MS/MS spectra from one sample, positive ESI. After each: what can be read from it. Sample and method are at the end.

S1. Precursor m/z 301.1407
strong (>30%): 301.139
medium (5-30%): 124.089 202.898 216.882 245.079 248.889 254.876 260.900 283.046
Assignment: Best ion formula, uncertain: C16H22NaO4+. A better scan would help confirm this. RT 4.7 min.

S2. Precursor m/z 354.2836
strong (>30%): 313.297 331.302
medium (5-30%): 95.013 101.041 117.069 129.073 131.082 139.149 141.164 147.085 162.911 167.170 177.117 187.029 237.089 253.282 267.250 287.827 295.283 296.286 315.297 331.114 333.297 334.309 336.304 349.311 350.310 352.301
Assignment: Fragments with one fitting formula: 141.164 C10H21+, 139.149 C10H19+. RT 5.1 min.

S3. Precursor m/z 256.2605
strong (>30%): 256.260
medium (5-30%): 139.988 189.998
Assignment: Best ion formula, uncertain: C16H34NO+. A better scan would help confirm this. RT 5.1 min.

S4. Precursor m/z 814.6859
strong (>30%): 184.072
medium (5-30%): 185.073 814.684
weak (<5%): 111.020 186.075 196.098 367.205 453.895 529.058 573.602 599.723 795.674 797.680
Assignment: Likely the lipid SM 42:2;O2 (C47H93N2O6P, [M+H]+). The selected precursor is its M+1 isotope peak. Estimated probability 0.85. RT 5.3 min.

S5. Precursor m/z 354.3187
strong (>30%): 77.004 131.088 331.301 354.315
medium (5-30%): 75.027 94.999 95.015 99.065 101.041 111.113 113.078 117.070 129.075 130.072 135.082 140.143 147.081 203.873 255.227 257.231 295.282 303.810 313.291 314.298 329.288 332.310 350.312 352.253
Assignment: Fragments with one fitting formula: 140.143 C9H18N+, 117.070 C9H9+. RT 5.0 min.

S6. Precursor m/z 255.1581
strong (>30%): 195.136 [C10H20NaO2+ (loss of C2H4O2)]
medium (5-30%): 118.989 123.116 139.074 151.149 [C11H19+] 159.116 [C12H15+ (loss of H9NaO4)] 177.122 191.135 196.138 197.140 212.872 212.994 237.152 255.157 [C12H24NaO4+ precursor]
weak (<5%): 134.963 149.131 168.130
Assignment: Ion formula C12H24NaO4+; adduct and structure open. A better scan would help confirm this. Estimated probability 0.91. RT 3.7 min.

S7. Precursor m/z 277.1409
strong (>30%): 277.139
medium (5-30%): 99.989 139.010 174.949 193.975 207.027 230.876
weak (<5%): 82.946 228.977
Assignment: Best ion formula, uncertain: C16H21O4+. A better scan would help confirm this. RT 3.6 min.

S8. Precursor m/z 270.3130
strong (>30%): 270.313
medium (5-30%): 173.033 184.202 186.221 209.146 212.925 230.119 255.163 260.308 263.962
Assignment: Ion formula C18H40N+; adduct and structure open. A better scan would help confirm this. RT 4.1 min.

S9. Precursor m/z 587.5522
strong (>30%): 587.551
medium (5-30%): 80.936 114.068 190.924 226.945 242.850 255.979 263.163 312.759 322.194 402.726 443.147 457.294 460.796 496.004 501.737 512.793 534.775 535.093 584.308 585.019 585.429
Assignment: Ion formula C36H72N2NaO2+; adduct and structure open. This ion alone may not settle the call. RT 5.3 min.

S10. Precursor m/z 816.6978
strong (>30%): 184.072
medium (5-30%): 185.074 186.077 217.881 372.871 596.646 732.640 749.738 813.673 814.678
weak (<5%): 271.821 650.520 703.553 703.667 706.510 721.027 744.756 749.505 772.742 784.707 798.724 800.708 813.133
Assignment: Likely the lipid SM 42:1;O2 (C47H95N2O6P, [M+H]+). The selected precursor is its M+1 isotope peak. Estimated probability 0.73. RT 5.1 min.

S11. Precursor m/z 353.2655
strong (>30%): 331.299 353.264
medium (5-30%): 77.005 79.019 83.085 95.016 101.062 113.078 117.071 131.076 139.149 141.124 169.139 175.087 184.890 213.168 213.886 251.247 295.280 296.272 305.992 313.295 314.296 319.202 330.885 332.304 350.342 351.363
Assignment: Best ion formula, uncertain: C19H38NaO4+. This ion alone may not settle the call. Much of the strong signal is not assigned to this ion. RT 5.2 min.

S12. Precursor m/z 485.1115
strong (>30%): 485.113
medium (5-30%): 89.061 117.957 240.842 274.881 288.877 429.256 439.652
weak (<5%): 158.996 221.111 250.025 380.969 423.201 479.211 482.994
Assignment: Best ion formula, uncertain: C23H21F3N2NaO3S+. This ion alone may not settle the call. RT 5.1 min.

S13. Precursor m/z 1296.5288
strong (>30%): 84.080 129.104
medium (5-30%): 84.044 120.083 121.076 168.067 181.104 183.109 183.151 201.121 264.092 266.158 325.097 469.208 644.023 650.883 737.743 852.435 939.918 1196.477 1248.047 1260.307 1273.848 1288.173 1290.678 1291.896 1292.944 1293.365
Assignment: Fragments with one fitting formula: 84.080 C5H10N+, 84.044 C4H6NO+. Commonly read as 84.080 (lysine or pipecolate immonium), 84.044 (glutamate or glutamine fragment), though other structures fit. RT 3.5 min.

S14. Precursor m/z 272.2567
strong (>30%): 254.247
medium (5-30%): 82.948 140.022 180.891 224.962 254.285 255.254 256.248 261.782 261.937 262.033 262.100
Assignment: Ranked ion formulas (unconfirmed): C16H34NO2+ (score 0.65, explains 31%). If right, neutral C16H33NO2, [M+H]+. Precursor loses H2O to 254.247. RT 3.8 min.

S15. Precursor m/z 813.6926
strong (>30%): 184.073 [C5H15NO4P+]
medium (5-30%): 80.950 184.045 207.919 367.263 [C25H35O2+] 386.785 436.988 475.847 497.802 532.365 535.953 554.945 618.588 618.774 637.734 644.588 659.857 678.685 684.829 706.062 706.479 730.172 737.009 750.652 751.588 793.026 810.448 813.685 [C47H94N2O6P+ precursor]
Assignment: A weak lead: SM 42:2;O2, C47H93N2O6P, [M+H]+. A better scan would help confirm this. Estimated probability 0.60. RT 4.8 min.

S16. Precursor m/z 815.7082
strong (>30%): 184.073 [C5H15NO4P+]
medium (5-30%): 185.076 813.684 815.697 [C47H96N2O6P+ precursor]
weak (<5%): 184.031 186.077 256.814 355.066 383.076 383.110 467.752 483.251 521.841 533.147 534.474 628.591 699.968
Assignment: Likely the lipid SM 42:1;O2 (C47H95N2O6P, [M+H]+). A better scan would help confirm this. Estimated probability 0.85. RT 5.2 min.

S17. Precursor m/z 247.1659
strong (>30%): 124.086 [C6H10N3+]
medium (5-30%): 150.098 165.111 206.133 222.153 247.165 [C12H19N6+ precursor]
weak (<5%): 167.105
Assignment: Best ion formula, uncertain: C12H19N6+. A better scan would help confirm this. Estimated probability 0.83. RT 5.2 min.

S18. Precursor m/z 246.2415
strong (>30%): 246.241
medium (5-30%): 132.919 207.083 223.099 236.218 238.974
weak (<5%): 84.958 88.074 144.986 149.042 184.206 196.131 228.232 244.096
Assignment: Ion formula C14H32NO2+; adduct and structure open. A better scan would help confirm this. RT 3.3 min.

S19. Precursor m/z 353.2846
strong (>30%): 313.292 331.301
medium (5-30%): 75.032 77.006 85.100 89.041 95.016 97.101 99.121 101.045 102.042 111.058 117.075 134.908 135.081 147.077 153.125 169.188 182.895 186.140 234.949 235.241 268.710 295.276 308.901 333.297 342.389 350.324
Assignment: Fragments with one fitting formula: 97.101 C7H13+, 85.100 C6H13+. RT 5.1 min.

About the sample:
Instrument: maXis
Run type: blank
Project: DrugMetabolism
